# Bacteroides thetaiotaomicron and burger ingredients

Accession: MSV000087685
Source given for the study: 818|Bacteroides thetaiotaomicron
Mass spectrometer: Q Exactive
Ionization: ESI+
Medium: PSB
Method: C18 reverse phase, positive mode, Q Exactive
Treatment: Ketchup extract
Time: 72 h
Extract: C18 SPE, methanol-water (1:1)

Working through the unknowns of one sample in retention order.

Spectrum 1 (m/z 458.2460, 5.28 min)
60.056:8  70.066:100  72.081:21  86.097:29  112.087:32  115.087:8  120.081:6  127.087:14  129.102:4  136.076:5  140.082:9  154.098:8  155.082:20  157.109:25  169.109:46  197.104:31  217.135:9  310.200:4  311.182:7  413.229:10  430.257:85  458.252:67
Small ions: 169.109 C7H13N4O+, 157.109 C6H13N4O+, 155.082 C7H11N2O2+, 154.098 C7H12N3O+, 140.082 C6H10N3O+, 136.076 C8H10NO+, 127.087 C6H11N2O+, 120.081 C8H10N+, 115.087 C5H11N2O+, 112.087 C5H10N3+, 86.097 C5H12N+, 72.081 C4H10N+, 70.066 C4H8N+.

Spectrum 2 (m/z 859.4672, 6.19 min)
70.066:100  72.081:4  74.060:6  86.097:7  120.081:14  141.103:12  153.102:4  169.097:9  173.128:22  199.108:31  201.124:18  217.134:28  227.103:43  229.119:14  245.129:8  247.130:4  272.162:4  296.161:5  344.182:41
Small ions: 169.097 C8H13N2O2+, 141.103 C7H13N2O+, 120.081 C8H10N+, 86.097 C5H12N+, 74.060 C3H8NO+, 70.066 C4H8N+.

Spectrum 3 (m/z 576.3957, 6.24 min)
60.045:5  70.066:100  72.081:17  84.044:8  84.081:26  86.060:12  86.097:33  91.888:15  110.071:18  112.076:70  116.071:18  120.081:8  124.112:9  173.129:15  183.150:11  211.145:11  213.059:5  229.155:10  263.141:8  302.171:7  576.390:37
Small ions: 173.129 C8H17N2O2+, 124.112 C8H14N+, 120.081 C8H10N+, 116.071 C5H10NO2+, 112.076 C6H10NO+, 110.071 C5H8N3+, 86.097 C5H12N+, 86.060 C4H8NO+, 84.081 C5H10N+, 84.044 C4H6NO+, 72.081 C4H10N+, 70.066 C4H8N+.

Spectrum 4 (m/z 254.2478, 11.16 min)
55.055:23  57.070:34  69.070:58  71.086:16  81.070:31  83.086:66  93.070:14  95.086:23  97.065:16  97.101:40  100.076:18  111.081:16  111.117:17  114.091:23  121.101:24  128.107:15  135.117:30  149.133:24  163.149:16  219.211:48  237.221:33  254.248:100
Ion C16H32NO+, likely [M+H]+ of C16H31NO; structure open. Likely class: Fatty Acyls. Confidence 0.75.
Peak assignments: 55.055: C4H7+; 57.070: C4H9+; 69.070: C5H9+; 71.086: C5H11+; 81.070: C6H9+; 83.086: C6H11+; 93.070: C7H9+; 95.086: C7H11+; 97.065: C6H9O+; 97.101: C7H13+; 100.076: C5H10NO+; 111.081: C7H11O+; 111.117: C8H15+; 114.091: C6H12NO+; 121.101: C9H13+; 128.107: C7H14NO+; 135.117: C10H15+; 219.211: C16H27+; 237.221: C16H29O+; 254.248: C16H32NO+ (precursor)
